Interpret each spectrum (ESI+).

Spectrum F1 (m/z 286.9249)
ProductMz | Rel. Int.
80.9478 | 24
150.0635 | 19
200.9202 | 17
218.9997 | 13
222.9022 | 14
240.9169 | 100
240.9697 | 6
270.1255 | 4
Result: Likely inorganic or metal-containing ion. RT 544 s.

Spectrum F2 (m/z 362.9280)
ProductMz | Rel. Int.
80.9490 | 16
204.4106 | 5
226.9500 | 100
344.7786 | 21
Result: Likely inorganic or metal-containing ion. This scan alone may not settle the call. RT 544 s.

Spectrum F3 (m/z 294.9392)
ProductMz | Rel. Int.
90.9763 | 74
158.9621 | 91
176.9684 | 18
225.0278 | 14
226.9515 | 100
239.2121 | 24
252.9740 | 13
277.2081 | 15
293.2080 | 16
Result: Likely salt cluster ion: C4O4F6Na3+. RT 549 s.

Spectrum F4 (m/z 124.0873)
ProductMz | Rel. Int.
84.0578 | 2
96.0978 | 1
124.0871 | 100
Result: The ion is C6H10N3+. This scan alone may not settle the call. RT 552 s.

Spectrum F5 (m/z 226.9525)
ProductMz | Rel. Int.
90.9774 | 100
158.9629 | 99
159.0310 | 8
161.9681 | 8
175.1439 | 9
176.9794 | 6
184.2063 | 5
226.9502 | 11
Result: Likely inorganic or metal-containing ion. RT 559 s.

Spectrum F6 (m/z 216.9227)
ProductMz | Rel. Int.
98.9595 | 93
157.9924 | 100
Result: Likely salt cluster ion: C2H2O4ClNa4+. This scan alone may not settle the call. RT 559 s.

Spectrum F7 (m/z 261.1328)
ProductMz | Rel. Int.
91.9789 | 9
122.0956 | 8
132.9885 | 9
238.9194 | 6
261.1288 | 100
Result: Best ion formula, uncertain: C10H22NaO6+. Another ion of the same compound would help confirm this. RT 562 s.

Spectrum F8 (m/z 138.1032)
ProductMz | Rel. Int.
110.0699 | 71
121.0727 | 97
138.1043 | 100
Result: Best ion formula, uncertain: C7H12N3+. This scan alone may not settle the call. RT 563 s.

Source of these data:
Sample origin: Homo sapiens
Mass spectrometer: maXis
Extract: ethanol-water 1:1
Material: facial skin swab
Clinical group: healthy
Method: C18 reverse phase, ESI positive, maXis
Data set: Shiseido skin samples
